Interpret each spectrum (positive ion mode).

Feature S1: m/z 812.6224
72.0798 -> 30 [C4H10N+]
107.0839 -> 33
146.9830 -> 48
269.1863 -> 17
441.2809 -> 24
474.2886 -> 22
532.3000 -> 18
631.4690 -> 42
632.5547 -> 31
812.6216 -> 999 [C44H87NNaO10+ (precursor)]
Annotation: Tentative composition C44H87NNaO10+. This scan alone may not settle the call. Eluted at 11.5 min.

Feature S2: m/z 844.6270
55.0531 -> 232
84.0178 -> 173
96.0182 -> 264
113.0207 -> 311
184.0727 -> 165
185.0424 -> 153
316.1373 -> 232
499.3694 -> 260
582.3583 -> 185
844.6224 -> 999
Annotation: No confident formula. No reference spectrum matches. Eluted at 11.5 min.

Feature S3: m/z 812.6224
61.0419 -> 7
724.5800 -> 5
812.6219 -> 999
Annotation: Tentative composition C44H87NNaO10+. This scan alone may not settle the call. Eluted at 11.3 min.

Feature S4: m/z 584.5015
79.0536 -> 999 [C6H7+]
135.1029 -> 416
137.0959 -> 544 [C9H13O+]
191.1413 -> 854 [C11H20NaO+]
462.3291 -> 37
Annotation: Probably Cer 36:3;O2, C36H67NO3, as [M+Na]+. Another ion of the same compound would help confirm this. Eluted at 11.3 min.

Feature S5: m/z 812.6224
203.0515 -> 179 [C6H12NaO6+]
327.1537 -> 60
401.2218 -> 48
474.3041 -> 73
490.3295 -> 41
502.3342 -> 156 [C24H49NNaO8+]
633.5572 -> 42
650.5772 -> 48
795.6061 -> 41
812.6196 -> 999 [C44H87NNaO10+ (precursor)]
Annotation: A weak lead: HexCer 38:0;O4, C44H87NO10, [M+Na]+. Eluted at 11.5 min.

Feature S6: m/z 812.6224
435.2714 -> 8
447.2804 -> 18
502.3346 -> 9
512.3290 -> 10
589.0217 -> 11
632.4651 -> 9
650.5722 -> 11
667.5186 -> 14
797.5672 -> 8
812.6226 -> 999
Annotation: Tentative composition C44H87NNaO10+. This scan alone may not settle the call. Eluted at 11.6 min.

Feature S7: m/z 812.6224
69.0339 -> 74 [C4H5O+]
81.0681 -> 73
186.0471 -> 61
203.0480 -> 47
283.2586 -> 61
469.3069 -> 58
502.2944 -> 69
517.3243 -> 48
632.5630 -> 46
812.6205 -> 999 [C44H87NNaO10+ (precursor)]
Annotation: Tentative composition C44H87NNaO10+. This scan alone may not settle the call. Eluted at 11.6 min.

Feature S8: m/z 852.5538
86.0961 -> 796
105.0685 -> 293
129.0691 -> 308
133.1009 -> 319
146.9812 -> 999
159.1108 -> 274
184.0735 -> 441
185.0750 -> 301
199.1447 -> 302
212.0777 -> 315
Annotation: Tentative composition C50H79NO8P+. Eluted at 11.4 min.

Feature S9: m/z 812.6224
81.0695 -> 5 [C6H9+]
265.1758 -> 6 [C14H26NaO3+]
474.3074 -> 11 [C24H44NO8+]
514.3817 -> 5
631.4693 -> 7
632.5474 -> 10 [C36H74NO7+]
650.5677 -> 10 [C38H77NNaO5+]
812.6231 -> 999 [C44H87NNaO10+ (precursor)]
Annotation: Likely formula C44H87NO10 ([M+Na]+, ion C44H87NNaO10+). Eluted at 11.4 min.

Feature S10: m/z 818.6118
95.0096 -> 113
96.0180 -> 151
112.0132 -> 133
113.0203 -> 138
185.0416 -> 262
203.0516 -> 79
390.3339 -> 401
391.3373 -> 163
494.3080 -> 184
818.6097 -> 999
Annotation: No confident formula. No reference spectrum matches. Eluted at 11.5 min.

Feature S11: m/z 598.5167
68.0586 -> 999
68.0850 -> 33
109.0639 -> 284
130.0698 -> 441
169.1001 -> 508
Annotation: Tentative composition C37H69NNaO3+. Another ion of the same compound would help confirm this. Eluted at 11.5 min.

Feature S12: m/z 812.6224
72.0795 -> 34
81.0684 -> 36
203.0515 -> 71 [C6H12NaO6+]
442.2795 -> 34
475.3091 -> 43
502.3355 -> 77
503.3337 -> 56
632.5634 -> 44
633.5585 -> 67
812.6230 -> 999 [C44H87NNaO10+ (precursor)]
Annotation: Tentative composition C44H87NNaO10+. This scan alone may not settle the call. Eluted at 11.5 min.

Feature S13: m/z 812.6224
86.0963 -> 13 [C5H12N+]
109.1022 -> 16
202.0466 -> 8
209.0760 -> 9
488.3140 -> 23
502.3353 -> 27
515.2761 -> 18
631.4620 -> 24
634.5488 -> 17
812.6229 -> 999 [C44H87NNaO10+ (precursor)]
Annotation: Likely formula C44H87NO10 ([M+Na]+, ion C44H87NNaO10+). This scan alone may not settle the call. Eluted at 11.3 min.

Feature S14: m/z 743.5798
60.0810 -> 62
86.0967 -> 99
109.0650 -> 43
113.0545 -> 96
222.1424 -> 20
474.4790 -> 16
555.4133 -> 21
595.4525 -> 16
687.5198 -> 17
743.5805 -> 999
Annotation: Mass differences fit C4H8 to 687.5198. By mass alone: 109.0650 C7H9O+, 86.0967 C5H12N+, 60.0810 C3H10N+. No confident formula. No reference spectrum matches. Eluted at 11.5 min.

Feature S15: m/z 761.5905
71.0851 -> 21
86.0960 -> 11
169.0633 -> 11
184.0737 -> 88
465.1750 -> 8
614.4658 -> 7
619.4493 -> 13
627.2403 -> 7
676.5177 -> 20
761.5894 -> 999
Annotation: By mass alone: 86.0960 C5H12N+, 71.0851 C5H11+. No confident formula. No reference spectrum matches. Eluted at 11.4 min.

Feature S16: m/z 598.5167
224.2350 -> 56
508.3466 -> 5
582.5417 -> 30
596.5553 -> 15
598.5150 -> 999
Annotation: Tentative composition C37H69NNaO3+. Another ion of the same compound would help confirm this. Eluted at 11.5 min.

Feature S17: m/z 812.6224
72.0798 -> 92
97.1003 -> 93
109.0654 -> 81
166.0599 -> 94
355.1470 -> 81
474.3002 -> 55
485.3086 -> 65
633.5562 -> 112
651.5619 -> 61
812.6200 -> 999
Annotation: By mass alone: 109.0654 C7H9O+, 97.1003 C7H13+. No confident formula. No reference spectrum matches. Eluted at 11.5 min.

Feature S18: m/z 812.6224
72.0813 -> 17 [C4H10N+]
105.0687 -> 12
146.9822 -> 6
502.3341 -> 9 [C24H49NNaO8+]
513.3264 -> 8
812.6224 -> 999 [C44H87NNaO10+ (precursor)]
Annotation: Tentative composition C44H87NNaO10+. This scan alone may not settle the call. Eluted at 11.5 min.

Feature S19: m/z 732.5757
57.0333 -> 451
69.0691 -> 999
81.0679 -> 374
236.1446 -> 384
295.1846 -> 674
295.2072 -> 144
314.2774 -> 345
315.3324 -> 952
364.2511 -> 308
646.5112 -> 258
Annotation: By mass alone: 69.0691 C5H9+, 57.0333 C3H5O+. No confident formula. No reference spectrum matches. Eluted at 11.4 min.

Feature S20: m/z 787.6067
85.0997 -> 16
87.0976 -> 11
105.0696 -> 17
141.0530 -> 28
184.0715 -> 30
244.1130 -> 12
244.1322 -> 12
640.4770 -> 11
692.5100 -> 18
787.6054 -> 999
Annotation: By mass alone: 105.0696 C8H9+. No confident formula. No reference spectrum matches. Eluted at 11.6 min.

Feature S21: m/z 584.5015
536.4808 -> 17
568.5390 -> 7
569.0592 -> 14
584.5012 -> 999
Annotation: Ion formula C36H67NNaO3+; adduct and structure open. Another ion of the same compound would help confirm this. Eluted at 11.3 min.

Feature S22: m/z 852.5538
184.0719 -> 220
185.0725 -> 89
260.1482 -> 85 [C12H22NO5+]
669.4832 -> 256 [C38H70O7P+]
670.4846 -> 65
787.5522 -> 77
792.8776 -> 103
793.4794 -> 87 [C47H70O8P+ loss of C3H9N]
794.4805 -> 107
852.5517 -> 999 [C50H79NO8P+ (precursor)]
Annotation: Probably PC 42:10;O, C50H80NO9P, as [M+H-H2O]+. This scan alone may not settle the call. Eluted at 11.4 min.

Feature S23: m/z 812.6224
60.0441 -> 43 [C2H6NO+]
69.0677 -> 53
72.0807 -> 61 [C4H10N+]
121.0992 -> 53
469.3094 -> 50
471.2965 -> 51
502.3338 -> 168 [C24H49NNaO8+]
503.3389 -> 63
530.3241 -> 49
812.6224 -> 999 [C44H87NNaO10+ (precursor)]
Annotation: Likely formula C44H87NO10 ([M+Na]+, ion C44H87NNaO10+). This scan alone may not settle the call. Eluted at 11.3 min.

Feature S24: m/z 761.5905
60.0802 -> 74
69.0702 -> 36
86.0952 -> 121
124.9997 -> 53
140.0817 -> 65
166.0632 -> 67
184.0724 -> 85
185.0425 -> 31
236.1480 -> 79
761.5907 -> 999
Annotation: By mass alone: 140.0817 C6H10N3O+, 69.0702 C5H9+, 60.0802 C3H10N+. No confident formula. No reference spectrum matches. Eluted at 11.4 min.

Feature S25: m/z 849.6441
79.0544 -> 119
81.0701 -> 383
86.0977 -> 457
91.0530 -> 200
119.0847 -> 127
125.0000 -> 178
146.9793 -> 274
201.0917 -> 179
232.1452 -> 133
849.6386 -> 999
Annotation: By mass alone: 119.0847 C9H11+, 81.0701 C6H9+, 79.0544 C6H7+. No confident formula. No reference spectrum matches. Eluted at 11.4 min.

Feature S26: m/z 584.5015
205.1552 -> 83 [C12H22NaO+]
548.5391 -> 19
584.4995 -> 999 [C36H67NNaO3+ (precursor)]
Annotation: Probably Cer 36:3;O2, C36H67NO3, as [M+Na]+. Another ion of the same compound would help confirm this. Eluted at 11.3 min.

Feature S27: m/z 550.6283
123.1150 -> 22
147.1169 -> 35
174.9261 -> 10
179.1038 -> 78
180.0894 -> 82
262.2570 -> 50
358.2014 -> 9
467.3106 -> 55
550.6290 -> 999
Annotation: Tentative composition C38H80N+. Eluted at 11.3 min.

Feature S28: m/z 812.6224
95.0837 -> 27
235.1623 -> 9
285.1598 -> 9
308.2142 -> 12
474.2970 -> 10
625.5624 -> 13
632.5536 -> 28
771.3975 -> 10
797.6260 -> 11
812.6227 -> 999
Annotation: Tentative composition C44H87NNaO10+. This scan alone may not settle the call. Eluted at 11.5 min.

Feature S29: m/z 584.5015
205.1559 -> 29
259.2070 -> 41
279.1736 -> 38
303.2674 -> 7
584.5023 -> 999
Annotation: Tentative composition C36H67NNaO3+. Another ion of the same compound would help confirm this. Eluted at 11.3 min.

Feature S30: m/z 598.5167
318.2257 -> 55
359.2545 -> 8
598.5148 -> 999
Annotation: Tentative composition C37H69NNaO3+. Another ion of the same compound would help confirm this. Eluted at 11.5 min.

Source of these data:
Organism: Tunicata
MS platform: 6545 Q-TOF LC/MS
Preparation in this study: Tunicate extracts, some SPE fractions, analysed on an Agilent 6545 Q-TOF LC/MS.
Material: tunicate
Method: Agilent 6545 Q-TOF LC/MS
Study: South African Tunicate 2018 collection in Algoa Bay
